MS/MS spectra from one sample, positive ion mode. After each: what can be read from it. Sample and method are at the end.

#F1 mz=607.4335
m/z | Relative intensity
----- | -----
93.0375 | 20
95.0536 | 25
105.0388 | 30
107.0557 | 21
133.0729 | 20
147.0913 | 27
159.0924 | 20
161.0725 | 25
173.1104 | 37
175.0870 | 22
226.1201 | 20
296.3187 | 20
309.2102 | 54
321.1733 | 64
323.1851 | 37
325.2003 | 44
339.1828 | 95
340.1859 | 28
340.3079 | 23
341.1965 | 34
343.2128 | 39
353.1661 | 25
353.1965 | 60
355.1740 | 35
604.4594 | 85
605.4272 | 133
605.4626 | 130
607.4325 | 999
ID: No confident match or formula. RT 9.6 min.

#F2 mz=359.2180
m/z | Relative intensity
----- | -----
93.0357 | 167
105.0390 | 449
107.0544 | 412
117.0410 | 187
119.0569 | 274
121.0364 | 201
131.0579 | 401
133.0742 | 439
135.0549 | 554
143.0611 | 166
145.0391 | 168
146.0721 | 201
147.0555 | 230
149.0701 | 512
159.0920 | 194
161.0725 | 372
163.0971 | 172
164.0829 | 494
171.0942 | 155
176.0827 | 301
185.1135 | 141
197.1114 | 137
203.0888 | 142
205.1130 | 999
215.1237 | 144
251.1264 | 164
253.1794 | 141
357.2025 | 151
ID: No confident match or formula. RT 0.6 min.

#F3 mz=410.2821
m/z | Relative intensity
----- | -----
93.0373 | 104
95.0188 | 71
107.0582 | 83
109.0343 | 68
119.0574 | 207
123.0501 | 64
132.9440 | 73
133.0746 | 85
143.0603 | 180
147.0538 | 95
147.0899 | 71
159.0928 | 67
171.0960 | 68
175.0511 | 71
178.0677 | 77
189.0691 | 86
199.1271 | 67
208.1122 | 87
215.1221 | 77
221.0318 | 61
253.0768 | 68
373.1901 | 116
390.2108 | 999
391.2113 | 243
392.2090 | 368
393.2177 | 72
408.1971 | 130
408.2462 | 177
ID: By mass alone: 143.0603 C9H7N2+. RT 0.9 min.

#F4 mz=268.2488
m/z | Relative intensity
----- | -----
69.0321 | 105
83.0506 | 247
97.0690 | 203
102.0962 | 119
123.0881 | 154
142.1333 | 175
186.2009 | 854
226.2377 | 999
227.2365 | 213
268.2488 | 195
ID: Losses from the precursor: C2H2O to 226.2377. By mass alone: 142.1333 C7H16N3+. RT 12.0 min.

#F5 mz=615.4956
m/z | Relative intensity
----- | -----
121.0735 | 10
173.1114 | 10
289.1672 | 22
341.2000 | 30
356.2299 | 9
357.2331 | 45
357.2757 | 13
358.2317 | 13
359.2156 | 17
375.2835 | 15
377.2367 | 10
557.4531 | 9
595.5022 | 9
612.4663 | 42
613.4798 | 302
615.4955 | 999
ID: Formula candidates: C34H67N2O7+ (score 0.08, explains 39%). RT 10.7 min.

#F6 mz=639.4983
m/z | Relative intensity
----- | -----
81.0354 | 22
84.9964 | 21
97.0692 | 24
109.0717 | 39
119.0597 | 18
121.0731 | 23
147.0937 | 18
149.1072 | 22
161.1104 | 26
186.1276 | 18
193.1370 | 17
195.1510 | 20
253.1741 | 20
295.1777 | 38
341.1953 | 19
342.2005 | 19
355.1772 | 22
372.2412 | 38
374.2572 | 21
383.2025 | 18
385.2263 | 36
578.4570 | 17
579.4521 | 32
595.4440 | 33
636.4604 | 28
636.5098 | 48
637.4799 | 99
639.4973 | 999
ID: By mass alone: 149.1072 C9H13N2+. RT 10.5 min.

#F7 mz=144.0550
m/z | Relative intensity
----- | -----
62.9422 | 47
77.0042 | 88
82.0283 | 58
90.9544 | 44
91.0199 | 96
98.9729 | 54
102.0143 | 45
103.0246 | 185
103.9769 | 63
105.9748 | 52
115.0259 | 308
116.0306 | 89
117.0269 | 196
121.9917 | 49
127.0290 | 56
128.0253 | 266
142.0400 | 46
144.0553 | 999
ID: Losses from the precursor: NH3 to 127.0290. RT 0.3 min.

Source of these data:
Species: Sarcophyton glaucum
Mass spectrometer: maXis
Study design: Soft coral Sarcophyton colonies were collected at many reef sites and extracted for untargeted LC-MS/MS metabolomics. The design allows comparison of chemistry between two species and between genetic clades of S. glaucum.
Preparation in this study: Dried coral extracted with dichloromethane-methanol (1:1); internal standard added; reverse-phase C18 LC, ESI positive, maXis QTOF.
Sample: material: soft coral tissue, dried; genotype: clade D; method: C18 reverse phase, ESI positive, maXis; extract: dichloromethane-methanol (1:1); latitude and longitude as deposited: 7.54 N, 134.47 E
Title: Sarcophyton coral samples from Palau
Repository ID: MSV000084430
